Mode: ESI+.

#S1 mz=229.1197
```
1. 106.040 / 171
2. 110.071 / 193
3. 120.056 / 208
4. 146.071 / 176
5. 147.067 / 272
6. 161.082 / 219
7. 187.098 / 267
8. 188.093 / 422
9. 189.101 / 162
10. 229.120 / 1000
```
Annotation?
Best ion formula, uncertain: C11H13N6+. Elutes at 312 s.
Assigned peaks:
229.120: precursor
189.101: C9H11N5+•
188.093: C9H10N5+ loss of C2H3N
187.098: C10H11N4+ loss of CH2N2
161.082: C8H9N4+ loss of C3H4N2
147.067: C7H7N4+ loss of C4H6N2
146.071: C8H8N3+ loss of C3H5N3
120.056: C6H6N3+
110.071: C5H8N3+
106.040: C5H4N3+

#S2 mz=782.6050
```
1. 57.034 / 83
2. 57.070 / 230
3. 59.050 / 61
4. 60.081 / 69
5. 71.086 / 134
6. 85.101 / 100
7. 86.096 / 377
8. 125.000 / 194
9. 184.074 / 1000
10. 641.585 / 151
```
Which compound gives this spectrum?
Best ion formula, uncertain: C45H85NO7P+. Another ion of the same compound would help confirm this. Elutes at 313 s.
Assigned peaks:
184.074: C5H15NO4P+
125.000: C2H6O4P+
86.096: C5H12N+
85.101: C6H13+
71.086: C5H11+
60.081: C3H10N+
59.050: C3H7O+
57.070: C4H9+
57.034: C3H5O+

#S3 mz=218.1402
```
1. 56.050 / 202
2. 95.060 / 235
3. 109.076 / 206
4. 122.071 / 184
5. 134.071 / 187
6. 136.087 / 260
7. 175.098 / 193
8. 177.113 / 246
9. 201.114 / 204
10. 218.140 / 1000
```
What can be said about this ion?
Ion formula C11H16N5+; adduct and structure open. This scan alone may not settle the call. Elutes at 313 s.
Assigned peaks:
218.140: precursor
201.114: C11H13N4+ loss of NH3
175.098: C9H11N4+ loss of C2H5N
136.087: C7H10N3+ loss of C4H6N2
134.071: C7H8N3+ loss of C4H8N2
122.071: C6H8N3+ loss of C5H8N2
109.076: C6H9N2+
95.060: C5H7N2+
56.050: C3H6N+

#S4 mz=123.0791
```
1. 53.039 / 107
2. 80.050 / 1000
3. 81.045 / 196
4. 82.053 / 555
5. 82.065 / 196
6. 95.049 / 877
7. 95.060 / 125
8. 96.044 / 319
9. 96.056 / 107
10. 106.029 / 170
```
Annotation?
By mass alone: 96.056 C4H6N3+, 95.060 C5H7N2+, 95.049 C6H7O+, 82.065 C5H8N+, 81.045 C4H5N2+, 80.050 C5H6N+, 53.039 C4H5+. No confident formula. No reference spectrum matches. Elutes at 313 s.

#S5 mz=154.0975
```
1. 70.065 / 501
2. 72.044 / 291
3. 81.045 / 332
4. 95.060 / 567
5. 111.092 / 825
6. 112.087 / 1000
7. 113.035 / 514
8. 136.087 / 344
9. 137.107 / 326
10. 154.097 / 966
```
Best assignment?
C7H12N3O+; most likely C7H11N3O as [M+H]+. No structure assigned. Elutes at 316 s.
Assigned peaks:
154.097: precursor
136.087: C7H10N3+ loss of H2O
112.087: C5H10N3+ loss of C2H2O
111.092: C6H11N2+ loss of HNCO
95.060: C5H7N2+ loss of C2H5NO
81.045: C4H5N2+ loss of C3H7NO
72.044: C3H6NO+ loss of C4H6N2
70.065: C4H8N+ loss of C3H4N2O
Candidates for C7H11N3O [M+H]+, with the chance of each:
N-Acetylhistamine, CC(=O)NCCc1c[nH]cn1 0.37
something else 0.63

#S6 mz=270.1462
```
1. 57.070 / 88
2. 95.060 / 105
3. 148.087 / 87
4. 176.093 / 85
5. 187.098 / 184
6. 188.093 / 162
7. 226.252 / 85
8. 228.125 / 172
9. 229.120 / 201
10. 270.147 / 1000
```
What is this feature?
Best ion formula, uncertain: C13H16N7+. Another ion of the same compound would help confirm this. Elutes at 316 s.
Assigned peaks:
270.147: precursor
229.120: C11H13N6+ loss of C2H3N
228.125: C12H14N5+ loss of CH2N2
188.093: C9H10N5+ loss of C4H6N2
187.098: C10H11N4+ loss of C3H5N3
176.093: C8H10N5+ loss of C5H6N2
148.087: C8H10N3+
95.060: C5H7N2+
57.070: C4H9+

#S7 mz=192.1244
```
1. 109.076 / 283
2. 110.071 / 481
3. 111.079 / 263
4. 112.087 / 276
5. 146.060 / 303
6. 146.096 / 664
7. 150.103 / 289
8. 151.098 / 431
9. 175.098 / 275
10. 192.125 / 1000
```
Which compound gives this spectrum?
Best ion formula, uncertain: C9H14N5+. Elutes at 319 s.
Assigned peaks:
192.125: precursor
175.098: C9H11N4+ loss of NH3
151.098: C7H11N4+ loss of C2H3N
150.103: C8H12N3+ loss of CH2N2
112.087: C5H10N3+ loss of C4H4N2
110.071: C5H8N3+ loss of C4H6N2
109.076: C6H9N2+ loss of C3H5N3

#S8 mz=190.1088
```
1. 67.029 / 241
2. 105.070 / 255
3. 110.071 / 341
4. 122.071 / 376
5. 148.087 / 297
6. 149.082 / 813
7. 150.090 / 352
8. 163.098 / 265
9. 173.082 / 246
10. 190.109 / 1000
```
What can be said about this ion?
Best ion formula, uncertain: C9H12N5+. This scan alone may not settle the call. Elutes at 319 s.
Assigned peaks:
190.109: precursor
173.082: C9H9N4+ loss of NH3
163.098: C8H11N4+ loss of HCN
150.090: C7H10N4+•
149.082: C7H9N4+ loss of C2H3N
148.087: C8H10N3+ loss of CH2N2
122.071: C6H8N3+ loss of C3H4N2
110.071: C5H8N3+ loss of C4H4N2
67.029: C3H3N2+

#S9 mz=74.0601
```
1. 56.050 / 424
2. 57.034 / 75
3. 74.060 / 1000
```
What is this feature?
[M+H]+ of C3H7NO; best candidate, uncertain: Aminoacetone, CC(=O)CN. Elutes at 320 s.
Assigned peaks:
74.060: precursor
57.034: C3H5O+ loss of NH3
56.050: C3H6N+ loss of H2O
Candidates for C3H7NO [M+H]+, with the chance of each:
Aminoacetone, CC(=O)CN 0.52
something else 0.48

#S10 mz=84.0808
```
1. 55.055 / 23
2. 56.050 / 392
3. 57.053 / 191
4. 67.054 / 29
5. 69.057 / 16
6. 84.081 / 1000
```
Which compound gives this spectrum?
C5H10N+; most likely C5H9N as [M+H]+. No structure assigned. Elutes at 320 s.
Assigned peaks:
84.081: precursor
67.054: C5H7+ loss of NH3
56.050: C3H6N+ loss of C2H4
55.055: C4H7+ loss of CH3N

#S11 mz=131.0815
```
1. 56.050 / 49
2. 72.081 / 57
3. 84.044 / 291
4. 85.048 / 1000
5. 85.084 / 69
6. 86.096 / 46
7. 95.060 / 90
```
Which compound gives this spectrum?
C5H11N2O2+; most likely C5H10N2O2 as [M+H]+. No structure assigned. Some main peaks are unassigned, so the spectrum may be mixed. Elutes at 321 s.

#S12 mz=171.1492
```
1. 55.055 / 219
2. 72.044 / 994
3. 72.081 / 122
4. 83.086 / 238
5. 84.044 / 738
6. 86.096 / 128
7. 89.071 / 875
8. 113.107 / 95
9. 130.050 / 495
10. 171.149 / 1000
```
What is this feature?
Best ion formula, uncertain: C9H19N2O+. Elutes at 322 s.
Assigned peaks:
171.149: precursor
113.107: C6H13N2+ loss of C3H6O
89.071: C3H9N2O+ loss of C6H10
86.096: C5H12N+ loss of C4H7NO
84.044: C4H6NO+ loss of C5H13N
83.086: C6H11+ loss of C3H8N2O
72.081: C4H10N+ loss of C5H9NO
72.044: C3H6NO+ loss of C6H13N
55.055: C4H7+

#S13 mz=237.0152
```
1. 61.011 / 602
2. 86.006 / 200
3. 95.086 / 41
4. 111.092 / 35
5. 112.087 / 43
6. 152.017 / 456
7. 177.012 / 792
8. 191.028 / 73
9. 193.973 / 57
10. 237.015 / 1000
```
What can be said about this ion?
[M+H]+ of C10H8N2OS2; best candidate, uncertain: 2-(4,5-dihydro-1,3-thiazol-2-yl)-1,3-benzothiazol-6-ol, Oc1ccc2nc(C3=NCCS3)sc2c1. Likely class: Benzothiazoles. Elutes at 324 s.
Assigned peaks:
237.015: precursor
191.028: C9H7N2OS+ loss of CH2S
177.012: C8H5N2OS+ loss of C2H4S
152.017: C7H6NOS+ loss of C3H3NS
86.006: C3H4NS+
61.011: C2H5S+
Candidates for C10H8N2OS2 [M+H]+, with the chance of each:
2-(4,5-dihydro-1,3-thiazol-2-yl)-1,3-benzothiazol-6-ol, Oc1ccc2nc(C3=NCCS3)sc2c1 0.53
something else 0.47

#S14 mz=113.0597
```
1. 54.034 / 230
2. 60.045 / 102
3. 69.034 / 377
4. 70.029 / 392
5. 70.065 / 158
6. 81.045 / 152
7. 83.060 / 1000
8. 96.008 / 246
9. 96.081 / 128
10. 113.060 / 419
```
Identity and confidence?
By mass alone: 83.060 C4H7N2+, 81.045 C4H5N2+, 70.029 C3H4NO+, 69.034 C4H5O+, 54.034 C3H4N+. No confident formula. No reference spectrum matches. Elutes at 325 s.

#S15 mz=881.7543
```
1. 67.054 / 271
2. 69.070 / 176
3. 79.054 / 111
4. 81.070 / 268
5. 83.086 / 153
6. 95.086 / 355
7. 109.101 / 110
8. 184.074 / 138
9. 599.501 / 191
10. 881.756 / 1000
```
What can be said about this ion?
By mass alone: 109.101 C8H13+, 95.086 C7H11+, 83.086 C6H11+, 81.070 C6H9+, 79.054 C6H7+, 69.070 C5H9+, 67.054 C5H7+. No confident formula. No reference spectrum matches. Elutes at 327 s.

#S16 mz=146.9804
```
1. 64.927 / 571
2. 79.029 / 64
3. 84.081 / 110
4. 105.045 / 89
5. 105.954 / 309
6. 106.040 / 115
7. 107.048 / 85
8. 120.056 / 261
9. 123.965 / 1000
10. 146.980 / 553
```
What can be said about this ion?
Reads as magnesium adduct ion (MgC2H4N2O2Cl+). Elutes at 329 s.

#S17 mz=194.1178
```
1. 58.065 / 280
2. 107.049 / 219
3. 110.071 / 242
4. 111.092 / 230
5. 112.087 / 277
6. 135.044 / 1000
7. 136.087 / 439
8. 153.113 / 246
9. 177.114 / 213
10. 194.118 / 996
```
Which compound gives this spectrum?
Ion formula C11H16NO2+; adduct and structure open. Elutes at 330 s.

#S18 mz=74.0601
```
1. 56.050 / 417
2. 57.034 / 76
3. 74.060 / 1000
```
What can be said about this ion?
[M+H]+ of C3H7NO; best candidate, uncertain: Aminoacetone, CC(=O)CN. Elutes at 330 s.
Assigned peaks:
74.060: precursor
57.034: C3H5O+ loss of NH3
56.050: C3H6N+ loss of H2O
Candidates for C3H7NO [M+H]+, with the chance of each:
Aminoacetone, CC(=O)CN 0.52
something else 0.48

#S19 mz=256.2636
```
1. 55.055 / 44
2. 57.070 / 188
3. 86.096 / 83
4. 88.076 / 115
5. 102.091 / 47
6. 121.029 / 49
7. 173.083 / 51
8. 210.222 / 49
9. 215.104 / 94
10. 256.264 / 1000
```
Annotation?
C16H34NO+; most likely C16H33NO as [M+H]+. No structure assigned. Elutes at 331 s.
Assigned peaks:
256.264: precursor
210.222: C14H28N+ loss of C2H6O
102.091: C5H12NO+
88.076: C4H10NO+
86.096: C5H12N+
57.070: C4H9+
55.055: C4H7+

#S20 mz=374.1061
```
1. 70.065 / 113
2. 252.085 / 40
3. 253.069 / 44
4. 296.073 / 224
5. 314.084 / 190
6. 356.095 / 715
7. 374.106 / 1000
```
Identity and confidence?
C13H21NNaO10+; most likely C13H21NO10 as [M+Na]+. No structure assigned. Likely class: Organooxygen compounds. Elutes at 332 s.
Assigned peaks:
374.106: precursor
356.095: C13H19NNaO9+ loss of H2O
314.084: C11H17NNaO8+ loss of C2H4O2
296.073: C11H15NNaO7+ loss of C2H6O3
253.069: C10H14NaO6+
252.085: C10H15NNaO5+
70.065: C4H8N+
Candidates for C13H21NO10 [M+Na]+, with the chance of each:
N-Acetyl-9-O-acetylneuraminic acid, CC(=O)NC1C(O)CC(O)(C(=O)O)OC1C(O)C(O)COC(C)=O 0.21
CC(=O)NC1C(OC(C)=O)CC(O)(C(=O)O)OC1C(O)C(O)CO 0.18
7-O-Acetyl-N-acetylneuraminic acid, CC(=O)NC1C(O)CC(O)(C(=O)O)OC1C(OC(C)=O)C(O)CO 0.11
CC(=O)N(C(C)=O)C1C(O)CC(O)(C(=O)O)OC1C(O)C(O)CO 0.04
something else 0.46

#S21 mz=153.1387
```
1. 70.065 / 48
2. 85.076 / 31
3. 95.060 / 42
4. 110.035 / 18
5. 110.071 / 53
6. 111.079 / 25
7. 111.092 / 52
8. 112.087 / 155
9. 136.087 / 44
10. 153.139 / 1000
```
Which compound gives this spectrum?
Ion formula C9H17N2+; adduct and structure open. Elutes at 333 s.

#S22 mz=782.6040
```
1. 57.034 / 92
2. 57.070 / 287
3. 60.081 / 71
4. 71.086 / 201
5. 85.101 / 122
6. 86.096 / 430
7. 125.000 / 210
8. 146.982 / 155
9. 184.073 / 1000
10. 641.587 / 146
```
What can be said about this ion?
Best ion formula, uncertain: C45H85NO7P+. Another ion of the same compound would help confirm this. Elutes at 334 s.
Assigned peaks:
641.587: C43H77O3+
184.073: C5H15NO4P+
125.000: C2H6O4P+
86.096: C5H12N+
85.101: C6H13+
71.086: C5H11+
60.081: C3H10N+
57.070: C4H9+
57.034: C3H5O+

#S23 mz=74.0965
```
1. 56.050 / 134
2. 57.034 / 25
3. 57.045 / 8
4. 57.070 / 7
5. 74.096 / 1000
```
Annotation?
Best ion formula, uncertain: C4H12N+. Elutes at 335 s.

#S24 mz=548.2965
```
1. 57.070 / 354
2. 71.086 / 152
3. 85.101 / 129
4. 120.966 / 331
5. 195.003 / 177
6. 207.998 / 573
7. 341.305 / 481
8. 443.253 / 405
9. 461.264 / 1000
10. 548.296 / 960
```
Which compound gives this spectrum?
Probably LPS 18:0, C24H48NO9P, as [M+Na]+. Elutes at 336 s.
Assigned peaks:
548.296: precursor
461.264: C21H43NaO7P+ loss of C3H5NO2
443.253: C21H41NaO6P+
341.305: C21H41O3+
207.998: C3H8NNaO6P+
195.003: C3H9NaO6P+
85.101: C6H13+
71.086: C5H11+
57.070: C4H9+

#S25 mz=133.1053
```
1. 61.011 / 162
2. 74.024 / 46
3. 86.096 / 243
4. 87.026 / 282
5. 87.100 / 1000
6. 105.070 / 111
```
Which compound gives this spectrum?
Ion formula C6H14NO2+; adduct and structure open. What was isolated is the M+1 isotope of that ion. Elutes at 338 s.

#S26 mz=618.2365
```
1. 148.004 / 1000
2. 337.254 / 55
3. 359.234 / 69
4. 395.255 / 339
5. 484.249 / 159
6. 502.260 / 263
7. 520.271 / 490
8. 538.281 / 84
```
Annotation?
Tentatively 3-Sulfocholyltaurine, CC(CCC(=O)NCCS(=O)(=O)O)C1CCC2C3C(O)CC4CC(OS(=O)(=O)O)CCC4(C)C3CC(O)C12C or a related isomer (C26H45NO10S2, [M+Na]+). Likely class: Steroids and steroid derivatives. Elutes at 341 s.
Assigned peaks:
538.281: C26H45NNaO7S+ loss of SO3
520.271: C26H43NNaO6S+ loss of H2O4S
502.260: C25H42O8S+•
Candidates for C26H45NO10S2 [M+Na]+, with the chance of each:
3-Sulfocholyltaurine, CC(CCC(=O)NCCS(=O)(=O)O)C1CCC2C3C(O)CC4CC(OS(=O)(=O)O)CCC4(C)C3CC(O)C12C 0.14
CC(CCC(=O)NCCS(=O)(=O)O)C1CCC2C3C(OS(=O)(=O)O)CC4CC(O)CCC4(C)C3CC(O)C12C 0.09
CC(CCC(=O)NCCS(=O)(=O)O)C1CCC2C3C(OS(=O)(=O)O)C(O)C4CC(O)CCC4(C)C3CCC12C 0.07
something else 0.70

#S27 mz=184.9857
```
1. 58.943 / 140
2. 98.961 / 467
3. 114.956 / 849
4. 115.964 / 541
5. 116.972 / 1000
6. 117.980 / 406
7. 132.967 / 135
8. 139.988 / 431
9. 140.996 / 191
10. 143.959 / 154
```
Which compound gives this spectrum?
Likely inorganic or metal-containing ion. Elutes at 341 s.

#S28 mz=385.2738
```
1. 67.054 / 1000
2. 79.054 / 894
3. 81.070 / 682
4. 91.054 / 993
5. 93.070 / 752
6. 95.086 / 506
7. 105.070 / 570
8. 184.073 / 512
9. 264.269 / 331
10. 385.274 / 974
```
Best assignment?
By mass alone: 105.070 C8H9+, 95.086 C7H11+, 93.070 C7H9+, 91.054 C7H7+, 81.070 C6H9+, 79.054 C6H7+, 67.054 C5H7+. No confident formula. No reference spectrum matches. Elutes at 341 s.

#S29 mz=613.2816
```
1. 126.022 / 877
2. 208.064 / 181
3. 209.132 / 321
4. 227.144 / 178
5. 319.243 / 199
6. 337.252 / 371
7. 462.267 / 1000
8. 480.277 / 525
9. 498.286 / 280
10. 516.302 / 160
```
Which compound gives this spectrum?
Ion formula C26H49N2O10S2+; adduct and structure open. Likely class: Steroids and steroid derivatives. Elutes at 342 s.
Assigned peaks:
227.144: C16H19O+
208.064: C7H14NO4S+
126.022: C2H8NO3S+

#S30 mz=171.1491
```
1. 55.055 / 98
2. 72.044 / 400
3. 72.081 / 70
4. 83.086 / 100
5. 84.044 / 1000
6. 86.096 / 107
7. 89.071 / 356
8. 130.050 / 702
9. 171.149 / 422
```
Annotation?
Best ion formula, uncertain: C9H19N2O+. Elutes at 344 s.
Assigned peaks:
171.149: precursor
89.071: C3H9N2O+ loss of C6H10
86.096: C5H12N+ loss of C4H7NO
84.044: C4H6NO+ loss of C5H13N
83.086: C6H11+ loss of C3H8N2O
72.081: C4H10N+ loss of C5H9NO
72.044: C3H6NO+ loss of C6H13N
55.055: C4H7+

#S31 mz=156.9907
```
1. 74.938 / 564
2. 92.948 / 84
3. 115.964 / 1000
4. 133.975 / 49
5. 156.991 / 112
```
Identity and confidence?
Likely inorganic or metal-containing ion. Elutes at 345 s.

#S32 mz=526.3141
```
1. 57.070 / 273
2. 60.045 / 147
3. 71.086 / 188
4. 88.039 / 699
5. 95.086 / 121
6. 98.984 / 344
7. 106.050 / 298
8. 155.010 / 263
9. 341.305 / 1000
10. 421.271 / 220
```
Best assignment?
A weak lead: LPS 18:0, C24H48NO9P, [M+H]+. Elutes at 345 s.
Assigned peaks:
421.271: C21H42O6P+
341.305: C21H41O3+
155.010: C3H8O5P+
106.050: C3H8NO3+
98.984: H4O4P+
95.086: C7H11+
88.039: C3H6NO2+
71.086: C5H11+
60.045: C2H6NO+
57.070: C4H9+

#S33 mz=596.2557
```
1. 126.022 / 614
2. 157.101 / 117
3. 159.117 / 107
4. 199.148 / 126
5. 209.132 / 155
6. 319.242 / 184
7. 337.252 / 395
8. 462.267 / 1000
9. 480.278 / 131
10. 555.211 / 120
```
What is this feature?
Best ion formula, uncertain: C26H46NO10S2+. Likely class: Steroids and steroid derivatives. Elutes at 345 s.
Assigned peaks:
337.252: C24H33O+
319.242: C24H31+
209.132: C16H17+
199.148: C15H19+
159.117: C12H15+
157.101: C12H13+
126.022: C2H8NO3S+

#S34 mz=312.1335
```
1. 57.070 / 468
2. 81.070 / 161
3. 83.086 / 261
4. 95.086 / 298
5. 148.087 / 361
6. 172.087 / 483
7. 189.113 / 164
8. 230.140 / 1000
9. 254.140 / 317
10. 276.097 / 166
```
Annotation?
Best ion formula, uncertain: C17H18N3O3+. The call may need more than this one scan. Elutes at 345 s.
Assigned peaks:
172.087: C10H10N3+
148.087: C8H10N3+
95.086: C7H11+
83.086: C6H11+
81.070: C6H9+
57.070: C4H9+

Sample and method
Species: Mus musculus
Instrument: Q Exactive
This injection: treatment: Trypanosoma cruzi infection; setting: ileum; material: small intestine tissue; health: Chagas disease; distance from anus: 10 cm; time: 89 days post infection; method: C8 reverse phase, positive mode, Q Exactive ddMS2
Data set: Mice GIMap Small-Intestine Positive
